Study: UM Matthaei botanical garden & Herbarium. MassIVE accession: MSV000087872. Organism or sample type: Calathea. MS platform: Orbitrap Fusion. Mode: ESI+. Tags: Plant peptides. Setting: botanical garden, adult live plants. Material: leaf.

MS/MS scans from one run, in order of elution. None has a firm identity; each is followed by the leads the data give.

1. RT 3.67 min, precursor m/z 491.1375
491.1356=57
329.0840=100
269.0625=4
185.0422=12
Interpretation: Losses from the precursor: C6H10O5 to 329.0840. Fragment formulas: 329.0840 C12H18NaO9+, 269.0625 C10H14NaO7+, 185.0422 C6H10NaO5+. Ion formula probably C18H28NaO14+.

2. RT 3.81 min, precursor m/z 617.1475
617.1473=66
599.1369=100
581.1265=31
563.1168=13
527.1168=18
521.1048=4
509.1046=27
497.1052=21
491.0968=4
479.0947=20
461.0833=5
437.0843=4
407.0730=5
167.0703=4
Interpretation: Losses from the precursor: H2O to 599.1369, 2 H2O to 581.1265, 3 H2O to 563.1168. Fragment formulas: 599.1369 C27H28NaO14+, 509.1046 C24H22NaO11+, 497.1052 C23H22NaO11+. Likely Vicenin 2, O=c1cc(-c2ccc(O)cc2)oc2c(C3OC(CO)C(O)C(O)C3O)c(O)c(C3OC(CO)C(O)C(O)C3O)c(O)c12 (C27H30O15, [M+Na]+). Class: Flavonoids.
Ranked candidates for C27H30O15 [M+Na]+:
- Vicenin 2, O=c1cc(-c2ccc(O)cc2)oc2c(C3OC(CO)C(O)C(O)C3O)c(O)c(C3OC(CO)C(O)C(O)C3O)c(O)c12: 0.83
- O=c1c(-c2ccc(O)cc2)coc2c(C3OC(CO)C(O)C(O)C3O)c(O)c(C3OC(CO)C(O)C(O)C3O)c(O)c12: 0.04
- none of these: 0.13

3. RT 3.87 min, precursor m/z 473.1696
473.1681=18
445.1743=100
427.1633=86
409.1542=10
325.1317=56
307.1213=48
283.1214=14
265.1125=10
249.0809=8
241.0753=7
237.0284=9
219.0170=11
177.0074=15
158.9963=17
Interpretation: Likely metal adduct ion.

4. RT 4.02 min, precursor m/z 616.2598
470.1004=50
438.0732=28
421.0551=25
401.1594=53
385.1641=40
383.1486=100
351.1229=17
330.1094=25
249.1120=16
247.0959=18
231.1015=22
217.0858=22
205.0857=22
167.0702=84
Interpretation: Main product ions: 231.1015 C14H15O3+, 217.0858 C13H13O3+, 205.0857 C12H13O3+, 167.0702 C9H11O3+. C28H42NO14+; most likely C28H38O14 as [M+NH4]+. No structure assigned. Much of the strong signal is not assigned to this ion.

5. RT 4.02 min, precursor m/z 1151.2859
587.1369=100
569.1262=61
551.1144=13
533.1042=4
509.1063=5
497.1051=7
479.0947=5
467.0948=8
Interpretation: The ion is C52H56NaO28+. Much of the strong signal is not assigned to this ion.

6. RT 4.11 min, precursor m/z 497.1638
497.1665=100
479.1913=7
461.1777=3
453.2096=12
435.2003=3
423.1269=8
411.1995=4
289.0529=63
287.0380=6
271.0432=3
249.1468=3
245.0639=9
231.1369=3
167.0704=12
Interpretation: Peaks explained: 289.0529 C9H14NaO9+, 167.0704 C9H11O3+. Ion formula probably C21H30NaO12+.

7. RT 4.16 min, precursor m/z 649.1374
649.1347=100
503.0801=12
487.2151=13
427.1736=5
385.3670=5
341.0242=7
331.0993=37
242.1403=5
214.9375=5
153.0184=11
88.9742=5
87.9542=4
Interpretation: Losses from the precursor: C6H10O4 to 503.0801. Tentatively myricetin-3-rutinoside, CC1OC(OCC2OC(Oc3c(-c4cc(O)c(O)c(O)c4)oc4cc(O)cc(O)c4c3=O)C(O)C(O)C2O)C(O)C(O)C1O or a related isomer (C27H30O17, [M+Na]+). Class: Flavonoids.
Ranked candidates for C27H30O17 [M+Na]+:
- myricetin-3-rutinoside, CC1OC(OCC2OC(Oc3c(-c4cc(O)c(O)c(O)c4)oc4cc(O)cc(O)c4c3=O)C(O)C(O)C2O)C(O)C(O)C1O: 0.17
- CC1OC(OCC2OC(Oc3cc(O)c4c(=O)c(O)c(-c5cc(O)c(O)c(O)c5)oc4c3)C(O)C(O)C2O)C(O)C(O)C1O: 0.09
- myricetin-O-hexosyl-deoxyhexoside, CC1OC(OC2C(Oc3c(-c4cc(O)c(O)c(O)c4)oc4cc(O)cc(O)c4c3=O)OC(CO)C(O)C2O)C(O)C(O)C1O: 0.09
- CC1OC(Oc2c(-c3cc(O)c(O)c(O)c3)oc3cc(O)cc(O)c3c2=O)C(O)C(OC2OC(CO)C(O)C(O)C2O)C1O: 0.05
- O=c1c(OC2OC(COC3OC(CO)CC(O)C3O)C(O)C(O)C2O)c(-c2cc(O)c(O)c(O)c2)oc2cc(O)cc(O)c12: 0.04
- none of these: 0.56

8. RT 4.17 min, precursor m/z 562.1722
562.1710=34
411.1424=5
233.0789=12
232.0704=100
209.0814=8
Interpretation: Peaks explained: 233.0789 C11H14NaO4+, 209.0814 C11H13O4+. C25H33NNaO10S+; most likely C25H33NO10S as [M+Na]+. No structure assigned.
Ranked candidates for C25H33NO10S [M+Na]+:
- COc1cc(C(SCC(N)C(=O)O)C(CO)Oc2c(OC)cc(C=CCO)cc2OC)cc(OC)c1O (in silico): 0.15
- none of these: 0.85

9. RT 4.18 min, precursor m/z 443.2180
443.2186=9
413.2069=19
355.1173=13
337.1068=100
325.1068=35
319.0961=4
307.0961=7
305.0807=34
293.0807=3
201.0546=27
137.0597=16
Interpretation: Losses from the precursor: CH2O to 413.2069. Ion formula probably C24H31N2O6+. Much of the strong signal is not assigned to this ion.

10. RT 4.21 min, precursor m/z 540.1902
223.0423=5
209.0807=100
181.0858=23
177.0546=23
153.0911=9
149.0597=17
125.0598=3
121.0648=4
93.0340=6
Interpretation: Low-mass fragments fit 93.0340 C6H5O+. Formula candidates: C21H34NO15+ (100% of fragment height). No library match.

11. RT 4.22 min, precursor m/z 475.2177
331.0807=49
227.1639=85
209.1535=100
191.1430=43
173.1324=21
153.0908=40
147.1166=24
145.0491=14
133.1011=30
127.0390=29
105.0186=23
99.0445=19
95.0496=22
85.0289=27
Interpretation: C22H35O11+; most likely C22H34O11 as [M+H]+. No structure assigned.

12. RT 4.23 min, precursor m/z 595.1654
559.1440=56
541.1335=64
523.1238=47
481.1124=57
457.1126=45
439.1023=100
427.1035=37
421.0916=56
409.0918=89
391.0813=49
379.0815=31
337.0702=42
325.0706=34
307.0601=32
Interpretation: Losses from the precursor: 2 H2O to 559.1440, 3 H2O to 541.1335. Fragment formulas: 559.1440 C27H27O13+, 541.1335 C27H25O12+, 523.1238 C27H23O11+, 481.1124 C25H21O10+, 457.1126 C23H21O10+, 337.0702 C19H13O6+. The ion is C27H31O15+.

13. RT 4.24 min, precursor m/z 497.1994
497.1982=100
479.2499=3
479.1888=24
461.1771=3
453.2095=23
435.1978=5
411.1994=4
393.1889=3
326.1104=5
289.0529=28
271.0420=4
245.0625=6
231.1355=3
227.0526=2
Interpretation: Losses from the precursor: H2O to 479.1888, 2 H2O to 461.1771, CO2 to 453.2095, C3H2O3 to 411.1994. Assigned ions: 479.1888 C22H32NaO10+, 453.2095 C21H34NaO9+, 289.0529 C9H14NaO9+. C22H34NaO11+; most likely C22H34O11 as [M+Na]+. No structure assigned.

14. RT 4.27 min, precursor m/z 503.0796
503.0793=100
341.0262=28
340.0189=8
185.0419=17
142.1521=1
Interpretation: Losses from the precursor: C6H10O5 to 341.0262. Main product ions: 341.0262 C15H10NaO8+, 185.0419 C6H10NaO5+. Tentatively Myricetin-3-O-galactoside, O=c1c(OC2OC(CO)C(O)C(O)C2O)c(-c2cc(O)c(O)c(O)c2)oc2cc(O)cc(O)c12 or a related isomer (C21H20O13, [M+Na]+). Class: Flavonoids.
Ranked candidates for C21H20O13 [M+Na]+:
- Myricetin-3-O-galactoside, O=c1c(OC2OC(CO)C(O)C(O)C2O)c(-c2cc(O)c(O)c(O)c2)oc2cc(O)cc(O)c12: 0.64
- none of these: 0.36

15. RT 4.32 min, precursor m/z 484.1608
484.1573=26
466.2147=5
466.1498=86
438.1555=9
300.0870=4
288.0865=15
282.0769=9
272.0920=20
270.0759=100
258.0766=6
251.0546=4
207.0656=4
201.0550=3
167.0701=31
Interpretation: Losses from the precursor: H2O to 466.1498. Peaks explained: 466.1498 C25H24NO8+, 270.0759 C15H12NO4+. C25H26NO9+; most likely C25H25NO9 as [M+H]+. No structure assigned.

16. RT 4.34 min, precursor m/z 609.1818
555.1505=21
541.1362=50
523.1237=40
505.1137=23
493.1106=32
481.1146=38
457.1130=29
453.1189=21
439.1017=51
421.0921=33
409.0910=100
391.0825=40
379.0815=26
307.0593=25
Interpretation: Losses from the precursor: 3 H2O to 555.1505. Fragments: 541.1362 C27H25O12+, 523.1237 C27H23O11+, 493.1106 C26H21O10+, 481.1146 C25H21O10+. C28H33O15+; most likely C28H32O15 as [M+H]+. No structure assigned.

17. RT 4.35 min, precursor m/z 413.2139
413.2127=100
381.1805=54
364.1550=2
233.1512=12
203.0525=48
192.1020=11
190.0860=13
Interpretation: Losses from the precursor: C6H12O6 to 233.1512. The ion is C19H34NaO8+. A better scan would help confirm this.

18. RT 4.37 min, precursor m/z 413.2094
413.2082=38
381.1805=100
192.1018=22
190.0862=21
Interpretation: Ion formula probably C23H29N2O5+. A better scan would help confirm this.

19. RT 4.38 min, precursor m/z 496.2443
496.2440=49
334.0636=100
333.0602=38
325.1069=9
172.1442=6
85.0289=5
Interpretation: Ion formula probably C27H34N3O6+. A better scan would help confirm this. Much of the strong signal is not assigned to this ion.

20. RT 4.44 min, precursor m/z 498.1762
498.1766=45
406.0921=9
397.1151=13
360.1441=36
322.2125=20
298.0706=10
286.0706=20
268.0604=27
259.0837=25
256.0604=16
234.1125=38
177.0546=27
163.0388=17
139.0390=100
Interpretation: Assigned ions: 360.1441 C19H22NO6+, 286.0706 C15H12NO5+, 268.0604 C15H10NO4+, 234.1125 C13H16NO3+, 177.0546 C10H9O3+, 139.0390 C7H7O3+. C26H28NO9+; most likely C26H27NO9 as [M+H]+. No structure assigned.

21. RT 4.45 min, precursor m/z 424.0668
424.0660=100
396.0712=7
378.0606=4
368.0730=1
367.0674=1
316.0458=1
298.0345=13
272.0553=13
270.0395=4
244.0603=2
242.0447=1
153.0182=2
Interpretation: Losses from the precursor: CO to 396.0712, CH2O2 to 378.0606. Formula candidates: C21H14NO9+ (95% of fragment height). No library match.

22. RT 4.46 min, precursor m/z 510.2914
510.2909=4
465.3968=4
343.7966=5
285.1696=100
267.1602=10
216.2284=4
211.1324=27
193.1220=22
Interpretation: The ion is C23H44NO11+. Class: Fatty Acyls. A better scan would help confirm this.

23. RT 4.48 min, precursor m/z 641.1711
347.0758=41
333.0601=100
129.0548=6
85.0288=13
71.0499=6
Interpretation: Peaks explained: 347.0758 C17H15O8+, 333.0601 C16H13O8+, 129.0548 C6H9O3+, 85.0288 C4H5O2+. Tentatively COc1cc2oc(-c3ccc(O)c(O)c3)c(OC3OC(COC4OC(C)C(O)C(O)C4O)C(O)C(O)C3O)c(=O)c2c(O)c1O or a related isomer (C28H32O17, [M+H]+). Class: Flavonoids.

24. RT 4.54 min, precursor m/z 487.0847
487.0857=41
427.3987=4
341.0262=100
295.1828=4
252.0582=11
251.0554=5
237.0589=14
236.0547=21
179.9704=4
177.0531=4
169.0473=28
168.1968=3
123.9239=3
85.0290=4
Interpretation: Losses from the precursor: C6H10O4 to 341.0262. Likely Myricitrin, CC1OC(Oc2c(-c3cc(O)c(O)c(O)c3)oc3cc(O)cc(O)c3c2=O)C(O)C(O)C1O or a close isomer (C21H20O12, [M+Na]+). Class: Flavonoids.
Ranked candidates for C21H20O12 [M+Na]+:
- Myricitrin, CC1OC(Oc2c(-c3cc(O)c(O)c(O)c3)oc3cc(O)cc(O)c3c2=O)C(O)C(O)C1O: 0.77
- none of these: 0.23

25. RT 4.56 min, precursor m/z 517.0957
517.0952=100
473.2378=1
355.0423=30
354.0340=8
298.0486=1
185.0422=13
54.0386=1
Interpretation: Losses from the precursor: C6H10O5 to 355.0423. Main product ions: 355.0423 C16H12NaO8+, 185.0422 C6H10NaO5+. Tentatively Laricitrin 3-O-glucoside, COc1cc(-c2oc3cc(O)cc(O)c3c(=O)c2OC2OC(CO)C(O)C(O)C2O)cc(O)c1O or a related isomer (C22H22O13, [M+Na]+). Class: Flavonoids.
Ranked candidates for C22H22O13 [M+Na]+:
- Laricitrin 3-O-glucoside, COc1cc(-c2oc3cc(O)cc(O)c3c(=O)c2OC2OC(CO)C(O)C(O)C2O)cc(O)c1O: 0.11
- COc1c(O)cc2oc(-c3ccc(O)c(O)c3)c(OC3OC(CO)C(O)C(O)C3O)c(=O)c2c1O: 0.03
- none of these: 0.86

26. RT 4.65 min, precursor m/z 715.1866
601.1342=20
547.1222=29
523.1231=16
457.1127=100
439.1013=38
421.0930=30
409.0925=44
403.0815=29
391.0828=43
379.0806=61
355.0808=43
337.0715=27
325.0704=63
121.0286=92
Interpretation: Losses from the precursor: C12H20O10 to 391.0828. Main product ions: 457.1127 C23H21O10+, 379.0806 C21H15O7+, 325.0704 C18H13O6+, 121.0286 C7H5O2+. Ion formula probably C34H35O17+.

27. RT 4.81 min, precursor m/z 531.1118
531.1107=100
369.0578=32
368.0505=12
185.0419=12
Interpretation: Losses from the precursor: C6H10O5 to 369.0578. Main product ions: 369.0578 C17H14NaO8+, 185.0419 C6H10NaO5+. Likely Syringetin-3-O-glucoside, COc1cc(-c2oc3cc(O)cc(O)c3c(=O)c2OC2OC(CO)C(O)C(O)C2O)cc(OC)c1O or a close isomer (C23H24O13, [M+Na]+). Class: Flavonoids.
Ranked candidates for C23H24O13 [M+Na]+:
- Syringetin-3-O-glucoside, COc1cc(-c2oc3cc(O)cc(O)c3c(=O)c2OC2OC(CO)C(O)C(O)C2O)cc(OC)c1O: 0.08
- eupatolitin 3-glucoside, COc1cc2oc(-c3ccc(O)c(O)c3)c(OC3OC(CO)C(O)C(O)C3O)c(=O)c2c(O)c1OC: 0.04
- none of these: 0.88

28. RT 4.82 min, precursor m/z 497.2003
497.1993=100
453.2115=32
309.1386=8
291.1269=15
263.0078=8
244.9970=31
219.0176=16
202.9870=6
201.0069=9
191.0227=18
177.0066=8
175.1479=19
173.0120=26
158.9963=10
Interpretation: Losses from the precursor: CO2 to 453.2115. Ion formula probably C22H34NaO11+. A better scan would help confirm this.

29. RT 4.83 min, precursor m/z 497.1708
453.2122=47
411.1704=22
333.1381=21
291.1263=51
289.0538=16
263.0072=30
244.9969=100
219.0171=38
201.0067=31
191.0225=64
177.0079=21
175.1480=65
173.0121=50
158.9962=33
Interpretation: Losses from the precursor: C3H2O3 to 411.1704. No formula scored well. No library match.
